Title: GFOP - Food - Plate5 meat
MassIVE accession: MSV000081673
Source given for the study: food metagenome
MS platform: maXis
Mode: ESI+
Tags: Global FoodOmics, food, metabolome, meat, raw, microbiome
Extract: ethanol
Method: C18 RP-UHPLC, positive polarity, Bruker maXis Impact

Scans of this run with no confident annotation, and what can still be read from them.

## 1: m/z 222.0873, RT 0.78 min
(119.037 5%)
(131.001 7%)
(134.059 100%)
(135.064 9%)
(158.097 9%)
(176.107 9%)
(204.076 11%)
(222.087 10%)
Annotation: Tentative composition C10H12N3O3+. (p = 0.67).
Annotated peaks: 134.059 C8H8NO+ loss of C2H4N2O2 | 204.076 C10H10N3O2+ loss of H2O | 222.087 C10H12N3O3+ precursor

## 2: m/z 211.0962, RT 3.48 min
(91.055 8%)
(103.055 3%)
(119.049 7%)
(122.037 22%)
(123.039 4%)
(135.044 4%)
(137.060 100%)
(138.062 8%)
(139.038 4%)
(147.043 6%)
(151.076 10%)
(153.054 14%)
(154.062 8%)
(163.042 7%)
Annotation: Likely formula C11H14O4 ([M+H]+, ion C11H15O4+). (p = 0.82).
Possible structures for C11H14O4 [M+H]+ (probability): COC(=O)CCc1ccc(O)c(OC)c1 (0.49) | other (0.51)
Annotated peaks: 91.055 C7H7+ | 119.049 C8H7O+ loss of C3H8O3 | 137.060 C8H9O2+ loss of C3H6O2 | 139.038 C7H7O3+ loss of C4H8O | 151.076 C9H11O2+ loss of C2H4O2 | 153.054 C8H9O3+ loss of C3H6O

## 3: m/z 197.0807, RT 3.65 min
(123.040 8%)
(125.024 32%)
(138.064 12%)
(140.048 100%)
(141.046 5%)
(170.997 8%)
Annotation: Tentatively 3',5'-Dimethoxy-4'-hydroxyacetophenone, COc1cc(C(C)=O)cc(OC)c1O or a related isomer (C10H12O4, [M+H]+). (p = 0.66).
Possible structures for C10H12O4 [M+H]+ (probability): 3',5'-Dimethoxy-4'-hydroxyacetophenone, COc1cc(C(C)=O)cc(OC)c1O (0.48) | other (0.52)
Annotated peaks: 125.024 C6H5O3+ loss of C4H8O

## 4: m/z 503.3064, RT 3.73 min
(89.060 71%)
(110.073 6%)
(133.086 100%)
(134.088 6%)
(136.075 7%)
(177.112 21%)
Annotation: [M+H]+ of C22H46O12, probably undecaethylene glycol, OCCOCCOCCOCCOCCOCCOCCOCCOCCOCCOCCO. (p = 0.85).
Possible structures for C22H46O12 [M+H]+ (probability): undecaethylene glycol, OCCOCCOCCOCCOCCOCCOCCOCCOCCOCCOCCO (0.85) | other (0.15)
Annotated peaks: 89.060 C4H9O2+ (piece *CCOCCO) | 177.112 C8H17O4+ (piece *CCOCCOCCOCCO)

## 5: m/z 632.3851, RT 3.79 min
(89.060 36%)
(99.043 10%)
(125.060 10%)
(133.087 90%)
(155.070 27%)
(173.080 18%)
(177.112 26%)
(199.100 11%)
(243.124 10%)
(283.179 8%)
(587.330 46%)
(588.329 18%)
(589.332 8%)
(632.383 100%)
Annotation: Tentative composition C28H58NO14+. This ion alone may not settle the call. (p = 0.60).
Annotated peaks: 89.060 C4H9O2+ | 99.043 C5H7O2+ | 125.060 C7H9O2+ | 155.070 C8H11O3+ | 173.080 C8H13O4+ | 177.112 C8H17O4+ | 243.124 C12H19O5+ | 283.179 C12H27O7+ | 587.330 C26H51O14+ loss of C2H7N | 588.329 C25H50NO14+ loss of C3H8 | 632.383 C28H58NO14+ precursor

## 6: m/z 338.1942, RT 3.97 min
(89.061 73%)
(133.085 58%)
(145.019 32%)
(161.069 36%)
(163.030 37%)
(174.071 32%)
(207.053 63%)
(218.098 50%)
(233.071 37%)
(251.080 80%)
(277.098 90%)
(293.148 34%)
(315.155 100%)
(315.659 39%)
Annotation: Fragments with one fitting formula: 89.061 C4H9O2+. Commonly read as 89.061 (polyethylene glycol unit), though other structures fit. No formula scored well. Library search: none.

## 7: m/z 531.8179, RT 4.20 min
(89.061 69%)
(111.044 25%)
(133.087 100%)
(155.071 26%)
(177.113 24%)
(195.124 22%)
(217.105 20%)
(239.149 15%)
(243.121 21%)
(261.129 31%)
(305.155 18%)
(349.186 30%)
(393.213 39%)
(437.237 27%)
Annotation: Fragments with one fitting formula: 89.061 C4H9O2+. Commonly read as 89.061 (polyethylene glycol unit), though other structures fit. No formula scored well. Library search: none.

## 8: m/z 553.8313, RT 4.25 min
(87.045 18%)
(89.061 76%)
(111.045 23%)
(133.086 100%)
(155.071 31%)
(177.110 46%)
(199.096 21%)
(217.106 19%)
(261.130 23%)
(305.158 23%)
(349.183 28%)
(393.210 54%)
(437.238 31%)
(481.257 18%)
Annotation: Fragments with one fitting formula: 89.061 C4H9O2+, 87.045 C4H7O2+. Commonly read as 89.061 (polyethylene glycol unit), though other structures fit. No formula scored well. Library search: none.
